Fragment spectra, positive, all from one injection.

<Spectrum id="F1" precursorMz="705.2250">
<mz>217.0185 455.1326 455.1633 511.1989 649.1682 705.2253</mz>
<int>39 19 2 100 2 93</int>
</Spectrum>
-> Formula candidates: C35H40F2O11P+, score 0.81. The first would be C35H39F2O11P as [M+H]+. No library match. Eluted at 136 s.

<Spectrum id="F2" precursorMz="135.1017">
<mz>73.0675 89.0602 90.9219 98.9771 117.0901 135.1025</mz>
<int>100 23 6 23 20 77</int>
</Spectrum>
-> Precursor loses C2H6O to 89.0602. Low-mass fragments fit 89.0602 C4H9O2+. Possible markers: 89.0602 (polyethylene glycol unit). No formula scored well. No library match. Eluted at 207 s.

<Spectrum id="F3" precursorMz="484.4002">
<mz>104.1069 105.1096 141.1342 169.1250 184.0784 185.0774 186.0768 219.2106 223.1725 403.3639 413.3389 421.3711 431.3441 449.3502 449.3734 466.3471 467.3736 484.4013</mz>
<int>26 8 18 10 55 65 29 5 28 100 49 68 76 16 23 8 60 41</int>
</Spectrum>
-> Precursor loses NH3 to 467.3736. Low-mass fragments fit 104.1069 C5H14NO+. Possible markers: 104.1069 (choline). No formula scored well. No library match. Eluted at 84 s.

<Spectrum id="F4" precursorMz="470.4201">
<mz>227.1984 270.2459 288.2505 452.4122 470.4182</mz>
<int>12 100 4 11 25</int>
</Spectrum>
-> Precursor loses H2O to 452.4122. Composition C28H56NO4+; not identified further. A better scan would help confirm this. Much of the strong signal is not assigned to this ion. Eluted at 282 s.

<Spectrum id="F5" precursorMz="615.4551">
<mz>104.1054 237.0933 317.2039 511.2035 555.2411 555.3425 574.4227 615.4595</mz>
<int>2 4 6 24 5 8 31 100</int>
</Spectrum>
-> Ion formula probably C36H64NaO6+. This ion alone may not settle the call. Eluted at 145 s.

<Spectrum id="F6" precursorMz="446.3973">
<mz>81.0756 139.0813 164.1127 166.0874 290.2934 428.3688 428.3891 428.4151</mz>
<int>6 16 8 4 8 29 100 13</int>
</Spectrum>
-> Precursor loses H2O to 428.3891. Ion formula probably C29H52NO2+. A better scan would help confirm this. Estimated probability 0.69. Eluted at 305 s.

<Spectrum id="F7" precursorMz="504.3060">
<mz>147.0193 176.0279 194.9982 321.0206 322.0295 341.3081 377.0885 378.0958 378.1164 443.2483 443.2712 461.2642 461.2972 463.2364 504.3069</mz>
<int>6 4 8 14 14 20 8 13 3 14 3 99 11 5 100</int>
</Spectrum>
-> Likely the lipid LPE 18:0 (C23H48NO7P, [M+Na]+). A better scan would help confirm this. Estimated probability 0.88. Eluted at 156 s.

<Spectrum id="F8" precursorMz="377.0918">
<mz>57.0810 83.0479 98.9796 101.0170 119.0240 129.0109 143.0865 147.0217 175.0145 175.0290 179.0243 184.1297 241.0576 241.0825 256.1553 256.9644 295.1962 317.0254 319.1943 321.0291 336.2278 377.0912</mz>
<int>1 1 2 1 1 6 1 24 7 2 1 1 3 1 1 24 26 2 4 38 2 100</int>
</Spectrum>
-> Likely iron adduct ion: FeC17H23NO5+. A better scan would help confirm this. Estimated probability 0.68. Eluted at 136 s.

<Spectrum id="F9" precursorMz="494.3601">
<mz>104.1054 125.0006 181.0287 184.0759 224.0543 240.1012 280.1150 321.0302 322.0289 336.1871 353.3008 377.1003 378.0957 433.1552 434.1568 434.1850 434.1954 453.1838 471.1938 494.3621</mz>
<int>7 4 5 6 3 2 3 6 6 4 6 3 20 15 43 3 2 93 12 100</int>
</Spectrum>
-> Ion formula probably C25H53NO6P+. Much of the strong signal is not assigned to this ion. Eluted at 137 s.

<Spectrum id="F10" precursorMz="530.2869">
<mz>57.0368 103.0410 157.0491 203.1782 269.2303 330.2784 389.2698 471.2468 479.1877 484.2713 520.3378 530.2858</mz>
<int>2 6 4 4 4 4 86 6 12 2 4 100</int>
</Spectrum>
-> Precursor loses C2H8NO4P to 389.2698. Ion formula probably C26H45NO8P+. This ion alone may not settle the call. Estimated probability 0.63. Eluted at 92 s.

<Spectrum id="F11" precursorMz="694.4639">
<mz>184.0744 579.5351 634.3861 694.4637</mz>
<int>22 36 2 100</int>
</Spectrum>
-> Ion formula probably C35H69NO10P+. Eluted at 135 s.

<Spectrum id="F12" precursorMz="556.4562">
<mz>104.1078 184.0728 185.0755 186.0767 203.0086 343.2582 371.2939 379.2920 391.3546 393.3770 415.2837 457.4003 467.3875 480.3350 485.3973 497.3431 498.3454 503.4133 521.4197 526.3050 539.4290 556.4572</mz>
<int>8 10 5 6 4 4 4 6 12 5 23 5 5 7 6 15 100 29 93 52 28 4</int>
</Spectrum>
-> Precursor loses NH3 to 539.4290, H2O + NH3 to 521.4197. Low-mass fragments fit 104.1078 C5H14NO+. No formula scored well. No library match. Eluted at 102 s.

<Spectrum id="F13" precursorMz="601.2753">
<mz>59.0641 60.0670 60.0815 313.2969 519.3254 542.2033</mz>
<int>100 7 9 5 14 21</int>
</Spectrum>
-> Precursor loses C3H9N to 542.2033. Low-mass fragments fit 60.0815 C3H10N+. No formula scored well. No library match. Eluted at 97 s.

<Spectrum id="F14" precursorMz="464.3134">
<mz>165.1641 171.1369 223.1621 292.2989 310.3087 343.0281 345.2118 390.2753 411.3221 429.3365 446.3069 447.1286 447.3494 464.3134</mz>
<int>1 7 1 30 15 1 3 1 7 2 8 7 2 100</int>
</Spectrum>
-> Composition C23H47NO6P+; not identified further. A better scan would help confirm this. Eluted at 137 s.

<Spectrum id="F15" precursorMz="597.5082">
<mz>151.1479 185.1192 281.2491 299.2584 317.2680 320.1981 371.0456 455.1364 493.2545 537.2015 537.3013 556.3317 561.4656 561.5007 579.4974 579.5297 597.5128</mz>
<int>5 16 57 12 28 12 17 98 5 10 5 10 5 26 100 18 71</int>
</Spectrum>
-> Precursor loses H2O to 579.4974. Fragments: 579.4974 C36H67O5+, 281.2491 C18H33O2+. Ion formula probably C36H69O6+. Eluted at 182 s.

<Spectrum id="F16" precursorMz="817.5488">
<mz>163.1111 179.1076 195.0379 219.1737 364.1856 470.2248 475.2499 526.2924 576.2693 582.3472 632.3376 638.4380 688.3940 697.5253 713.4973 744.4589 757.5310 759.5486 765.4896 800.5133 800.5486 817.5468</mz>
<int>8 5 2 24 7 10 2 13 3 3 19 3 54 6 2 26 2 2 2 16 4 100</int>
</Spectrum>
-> Ion formula probably C46H78N2O8P+. This ion alone may not settle the call. Estimated probability 0.66. Eluted at 304 s.

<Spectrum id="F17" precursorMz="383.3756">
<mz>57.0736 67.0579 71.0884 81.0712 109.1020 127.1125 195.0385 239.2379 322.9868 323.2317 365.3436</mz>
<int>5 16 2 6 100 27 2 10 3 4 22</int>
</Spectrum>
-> Low-mass fragments fit 127.1125 C8H15O+, 109.1020 C8H13+. No formula scored well. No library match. Eluted at 220 s.

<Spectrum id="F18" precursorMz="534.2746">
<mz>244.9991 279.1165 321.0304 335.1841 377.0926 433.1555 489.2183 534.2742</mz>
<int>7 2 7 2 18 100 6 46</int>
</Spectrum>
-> Formula candidates: C25H46NO7P2+, score 0.28. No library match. Eluted at 134 s.

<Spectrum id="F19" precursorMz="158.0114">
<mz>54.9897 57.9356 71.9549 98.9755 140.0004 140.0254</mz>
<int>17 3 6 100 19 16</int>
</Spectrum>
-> Likely calcium adduct ion: CaC2H6N4O2+. Estimated probability 0.59. Eluted at 174 s.

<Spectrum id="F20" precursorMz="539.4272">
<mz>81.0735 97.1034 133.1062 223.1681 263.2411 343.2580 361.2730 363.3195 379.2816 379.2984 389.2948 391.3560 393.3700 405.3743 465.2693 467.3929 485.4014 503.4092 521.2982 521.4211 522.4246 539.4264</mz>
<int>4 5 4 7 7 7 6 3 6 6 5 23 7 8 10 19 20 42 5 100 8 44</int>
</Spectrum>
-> Precursor loses 2 H2O to 503.4092. Ion formula probably C32H59O6+. A better scan would help confirm this. Estimated probability 0.72. Eluted at 102 s.
Structure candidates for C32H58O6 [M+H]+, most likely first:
- 10% 13,20-dioxodotriacontanedioic acid, O=C(O)CCCCCCCCCCCC(=O)CCCCCCC(=O)CCCCCCCCCCCC(=O)O
- 90% other

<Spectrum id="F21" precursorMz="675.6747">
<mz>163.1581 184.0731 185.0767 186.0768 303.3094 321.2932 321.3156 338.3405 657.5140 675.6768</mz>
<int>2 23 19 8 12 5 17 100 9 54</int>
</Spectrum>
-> Likely the lipid FA 22:1 amide (C22H43NO, [2M+H]+). This ion alone may not settle the call. Estimated probability 0.78. Eluted at 273 s.

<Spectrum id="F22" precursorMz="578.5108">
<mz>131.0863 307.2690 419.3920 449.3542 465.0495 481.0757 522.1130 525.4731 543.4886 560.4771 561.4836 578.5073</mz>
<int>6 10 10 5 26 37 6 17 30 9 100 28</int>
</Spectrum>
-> Ion formula probably C36H68NO4+. A better scan would help confirm this. Eluted at 280 s.

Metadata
Species: Homo sapiens
Method: QTOF positive mode
Material: plasma
Data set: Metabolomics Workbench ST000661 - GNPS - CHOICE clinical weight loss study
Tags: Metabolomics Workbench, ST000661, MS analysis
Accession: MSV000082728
